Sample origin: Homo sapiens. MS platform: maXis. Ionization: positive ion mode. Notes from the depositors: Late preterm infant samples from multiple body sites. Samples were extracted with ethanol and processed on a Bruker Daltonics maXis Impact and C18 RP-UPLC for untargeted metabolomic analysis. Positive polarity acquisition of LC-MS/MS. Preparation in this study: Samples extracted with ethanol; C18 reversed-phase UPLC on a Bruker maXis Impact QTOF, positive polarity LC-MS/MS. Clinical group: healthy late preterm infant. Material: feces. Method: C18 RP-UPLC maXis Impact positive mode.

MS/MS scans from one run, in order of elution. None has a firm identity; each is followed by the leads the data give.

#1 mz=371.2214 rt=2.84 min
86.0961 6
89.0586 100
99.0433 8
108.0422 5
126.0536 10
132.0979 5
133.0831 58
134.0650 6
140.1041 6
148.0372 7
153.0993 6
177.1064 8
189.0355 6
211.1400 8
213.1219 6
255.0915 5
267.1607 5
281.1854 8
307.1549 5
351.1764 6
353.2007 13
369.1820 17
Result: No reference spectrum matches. Formula: undetermined. Fragments with one fitting formula: 89.0586 C4H9O2+, 86.0961 C5H12N+. Possible markers: 89.0586 (polyethylene glycol unit).

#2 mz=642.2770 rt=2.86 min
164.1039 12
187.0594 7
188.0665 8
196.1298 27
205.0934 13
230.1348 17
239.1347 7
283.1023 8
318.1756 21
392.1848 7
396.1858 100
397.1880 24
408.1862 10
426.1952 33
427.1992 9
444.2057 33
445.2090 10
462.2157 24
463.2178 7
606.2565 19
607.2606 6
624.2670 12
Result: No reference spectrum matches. Formula: undetermined. Losses from the precursor: H2O to 624.2670, 2 H2O to 606.2565, C6H12O6 to 462.2157.

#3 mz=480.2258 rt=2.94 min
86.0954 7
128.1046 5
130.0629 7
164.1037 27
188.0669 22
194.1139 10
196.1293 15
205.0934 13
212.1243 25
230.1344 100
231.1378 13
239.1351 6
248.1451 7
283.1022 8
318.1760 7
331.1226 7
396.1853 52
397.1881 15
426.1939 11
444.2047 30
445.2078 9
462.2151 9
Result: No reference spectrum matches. Ranked ion formulas (unconfirmed): C21H38NO9S+ (score 0.25, explains 100%). Losses from the precursor: 2 H2O to 444.2047, 3 H2O to 426.1939. Fragments with one fitting formula: 86.0954 C5H12N+.

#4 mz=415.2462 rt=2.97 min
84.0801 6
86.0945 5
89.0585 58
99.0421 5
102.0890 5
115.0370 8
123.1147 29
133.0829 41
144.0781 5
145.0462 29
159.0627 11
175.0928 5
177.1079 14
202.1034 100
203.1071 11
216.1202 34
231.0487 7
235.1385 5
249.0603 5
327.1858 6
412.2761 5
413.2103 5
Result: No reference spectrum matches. Formula: undetermined. Fragments with one fitting formula: 89.0585 C4H9O2+, 86.0945 C5H12N+, 84.0801 C5H10N+. Possible markers: 89.0585 (polyethylene glycol unit).

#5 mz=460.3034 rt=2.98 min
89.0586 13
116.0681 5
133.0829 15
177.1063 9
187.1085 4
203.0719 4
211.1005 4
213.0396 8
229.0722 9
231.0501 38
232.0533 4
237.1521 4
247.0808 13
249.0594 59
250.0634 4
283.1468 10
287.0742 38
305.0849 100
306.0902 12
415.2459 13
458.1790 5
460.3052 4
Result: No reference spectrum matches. Formula: undetermined. Losses from the precursor: C2H7N to 415.2459. Fragments with one fitting formula: 89.0586 C4H9O2+.

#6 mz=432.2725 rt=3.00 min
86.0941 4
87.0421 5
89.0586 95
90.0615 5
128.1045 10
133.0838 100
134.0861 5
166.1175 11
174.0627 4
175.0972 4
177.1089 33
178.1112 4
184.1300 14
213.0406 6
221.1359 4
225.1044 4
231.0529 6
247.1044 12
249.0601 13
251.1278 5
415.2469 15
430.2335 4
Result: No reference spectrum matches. Formula: undetermined. Losses from the precursor: NH3 to 415.2469. Fragments with one fitting formula: 89.0586 C4H9O2+, 87.0421 C4H7O2+. Possible markers: 89.0586 (polyethylene glycol unit).

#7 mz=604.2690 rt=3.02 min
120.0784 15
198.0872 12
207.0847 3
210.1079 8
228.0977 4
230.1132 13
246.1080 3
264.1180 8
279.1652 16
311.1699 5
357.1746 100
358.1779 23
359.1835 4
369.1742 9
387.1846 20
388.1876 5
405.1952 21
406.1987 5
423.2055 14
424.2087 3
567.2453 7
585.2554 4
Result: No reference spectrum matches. Ranked ion formulas (unconfirmed): C31H42NO11+ (score 0.25, explains 100%); C30H42N3O8S+ (score 0.13, explains 100%).

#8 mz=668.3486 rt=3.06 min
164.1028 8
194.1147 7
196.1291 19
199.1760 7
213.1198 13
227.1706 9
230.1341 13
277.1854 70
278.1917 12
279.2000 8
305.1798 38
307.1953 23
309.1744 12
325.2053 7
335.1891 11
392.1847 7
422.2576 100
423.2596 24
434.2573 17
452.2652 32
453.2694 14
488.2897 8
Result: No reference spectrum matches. Ranked ion formulas (unconfirmed): C34H54NO10S+ (score 0.45, explains 100%).

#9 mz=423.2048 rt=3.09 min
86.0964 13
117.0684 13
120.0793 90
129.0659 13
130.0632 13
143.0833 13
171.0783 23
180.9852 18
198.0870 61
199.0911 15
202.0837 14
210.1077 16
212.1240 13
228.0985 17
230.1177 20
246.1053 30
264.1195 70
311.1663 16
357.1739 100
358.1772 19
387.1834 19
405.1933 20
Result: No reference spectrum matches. Formula: undetermined. Losses from the precursor: H2O to 405.1933, 2 H2O to 387.1834. Fragments with one fitting formula: 86.0964 C5H12N+.

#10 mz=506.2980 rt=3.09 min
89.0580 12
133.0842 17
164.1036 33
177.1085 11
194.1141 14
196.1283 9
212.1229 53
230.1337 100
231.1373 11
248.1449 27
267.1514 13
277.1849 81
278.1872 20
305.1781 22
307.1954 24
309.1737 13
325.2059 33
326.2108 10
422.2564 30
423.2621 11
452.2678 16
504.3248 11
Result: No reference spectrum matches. Formula: undetermined. Losses from the precursor: 3 H2O to 452.2678. Fragments with one fitting formula: 89.0580 C4H9O2+.

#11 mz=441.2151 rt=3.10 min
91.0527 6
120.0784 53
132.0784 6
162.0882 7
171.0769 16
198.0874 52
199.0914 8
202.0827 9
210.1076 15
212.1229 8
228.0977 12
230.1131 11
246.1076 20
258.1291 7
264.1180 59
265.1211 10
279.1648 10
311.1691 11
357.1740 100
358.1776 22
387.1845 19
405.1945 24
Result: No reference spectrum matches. Formula: undetermined. Losses from the precursor: 2 H2O to 405.1945, 3 H2O to 387.1845.

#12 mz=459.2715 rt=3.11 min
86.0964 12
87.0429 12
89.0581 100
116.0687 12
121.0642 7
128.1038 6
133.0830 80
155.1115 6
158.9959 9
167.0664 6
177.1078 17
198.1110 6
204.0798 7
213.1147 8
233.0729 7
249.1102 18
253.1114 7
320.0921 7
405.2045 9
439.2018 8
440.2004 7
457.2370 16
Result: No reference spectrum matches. Formula: undetermined. Fragments with one fitting formula: 116.0687 C5H10NO2+, 89.0581 C4H9O2+, 87.0429 C4H7O2+, 86.0964 C5H12N+. Possible markers: 89.0581 (polyethylene glycol unit).

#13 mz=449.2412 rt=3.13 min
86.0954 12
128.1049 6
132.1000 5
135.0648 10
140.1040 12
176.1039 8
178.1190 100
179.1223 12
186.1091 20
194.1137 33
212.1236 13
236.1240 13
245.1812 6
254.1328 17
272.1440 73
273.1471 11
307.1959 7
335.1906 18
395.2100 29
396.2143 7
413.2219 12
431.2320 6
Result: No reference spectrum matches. Ranked ion formulas (unconfirmed): C22H33N4O6+ (score 0.14, explains 93%). Losses from the precursor: 2 H2O to 413.2219, 3 H2O to 395.2100. Fragments with one fitting formula: 86.0954 C5H12N+.

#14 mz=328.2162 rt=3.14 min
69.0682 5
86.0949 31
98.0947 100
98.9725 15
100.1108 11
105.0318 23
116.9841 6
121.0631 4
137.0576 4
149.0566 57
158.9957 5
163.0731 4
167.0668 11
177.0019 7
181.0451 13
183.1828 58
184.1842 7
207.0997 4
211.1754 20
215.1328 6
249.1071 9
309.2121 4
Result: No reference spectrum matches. Formula: undetermined. Fragments with one fitting formula: 100.1108 C6H14N+, 98.0947 C6H12N+, 86.0949 C5H12N+. Possible markers: 86.0949 (leucine or isoleucine immonium).

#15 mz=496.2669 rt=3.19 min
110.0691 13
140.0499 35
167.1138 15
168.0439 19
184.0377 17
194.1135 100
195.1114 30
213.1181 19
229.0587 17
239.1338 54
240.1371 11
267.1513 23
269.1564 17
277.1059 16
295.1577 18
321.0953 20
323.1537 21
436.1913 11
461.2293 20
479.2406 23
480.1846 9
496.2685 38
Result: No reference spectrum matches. Formula: undetermined. Losses from the precursor: NH3 to 479.2406, H2O + NH3 to 461.2293.

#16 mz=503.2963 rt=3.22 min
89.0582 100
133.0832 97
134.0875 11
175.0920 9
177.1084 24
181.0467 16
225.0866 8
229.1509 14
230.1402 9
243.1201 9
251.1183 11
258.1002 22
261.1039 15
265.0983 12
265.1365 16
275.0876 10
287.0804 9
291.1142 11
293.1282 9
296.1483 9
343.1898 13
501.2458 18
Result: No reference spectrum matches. Formula: undetermined. Fragments with one fitting formula: 89.0582 C4H9O2+. Possible markers: 89.0582 (polyethylene glycol unit).

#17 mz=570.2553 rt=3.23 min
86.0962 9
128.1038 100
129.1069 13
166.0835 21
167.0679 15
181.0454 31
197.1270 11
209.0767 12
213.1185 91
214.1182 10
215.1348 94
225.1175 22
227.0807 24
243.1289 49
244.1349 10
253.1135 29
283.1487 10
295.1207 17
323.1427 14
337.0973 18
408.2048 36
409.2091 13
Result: Ion formula C27H40NO12+; adduct and structure open. This scan alone may not settle the call. Some main peaks are unassigned, so the spectrum may be mixed.

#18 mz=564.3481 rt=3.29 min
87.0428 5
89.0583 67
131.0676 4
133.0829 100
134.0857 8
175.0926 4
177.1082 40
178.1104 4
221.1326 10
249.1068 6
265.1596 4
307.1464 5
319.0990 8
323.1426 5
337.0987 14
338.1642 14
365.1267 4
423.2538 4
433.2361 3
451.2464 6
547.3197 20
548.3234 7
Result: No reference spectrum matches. Formula: undetermined. Losses from the precursor: NH3 to 547.3197. Fragments with one fitting formula: 89.0583 C4H9O2+, 87.0428 C4H7O2+. Possible markers: 89.0583 (polyethylene glycol unit).

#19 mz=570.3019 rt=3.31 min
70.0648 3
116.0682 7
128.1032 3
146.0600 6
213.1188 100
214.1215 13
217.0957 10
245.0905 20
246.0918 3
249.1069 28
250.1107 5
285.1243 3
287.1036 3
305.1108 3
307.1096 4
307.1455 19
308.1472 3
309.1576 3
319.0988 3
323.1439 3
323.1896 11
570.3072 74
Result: Ion formula probably C26H44N5O7S+. This scan alone may not settle the call. Estimated probability 0.71.
Peak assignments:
- 217.0957: C12H13N2O2+
- 146.0600: C9H8NO+

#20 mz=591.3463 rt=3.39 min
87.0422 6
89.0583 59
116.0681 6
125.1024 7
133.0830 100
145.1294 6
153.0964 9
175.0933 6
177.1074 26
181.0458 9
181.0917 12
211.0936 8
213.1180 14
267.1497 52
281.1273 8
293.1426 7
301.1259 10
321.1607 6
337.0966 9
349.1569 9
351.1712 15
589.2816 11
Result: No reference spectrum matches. Formula: undetermined. Fragments with one fitting formula: 89.0583 C4H9O2+, 87.0422 C4H7O2+. Possible markers: 89.0583 (polyethylene glycol unit).

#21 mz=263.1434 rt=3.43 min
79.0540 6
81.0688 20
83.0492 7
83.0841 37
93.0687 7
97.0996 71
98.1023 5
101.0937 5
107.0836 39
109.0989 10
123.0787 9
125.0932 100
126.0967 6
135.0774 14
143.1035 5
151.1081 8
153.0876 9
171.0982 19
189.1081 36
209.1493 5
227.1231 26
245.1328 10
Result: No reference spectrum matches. Formula: undetermined. Losses from the precursor: 2 H2O to 227.1231. Fragments with one fitting formula: 97.0996 C7H13+, 83.0841 C6H11+.

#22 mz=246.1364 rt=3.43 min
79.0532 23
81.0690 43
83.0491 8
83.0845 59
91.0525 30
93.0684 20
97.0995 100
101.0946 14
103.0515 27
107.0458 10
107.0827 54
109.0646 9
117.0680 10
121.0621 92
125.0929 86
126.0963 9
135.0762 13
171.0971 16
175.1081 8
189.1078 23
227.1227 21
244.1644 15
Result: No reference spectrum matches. Formula: undetermined. Fragments with one fitting formula: 97.0995 C7H13+, 83.0845 C6H11+.
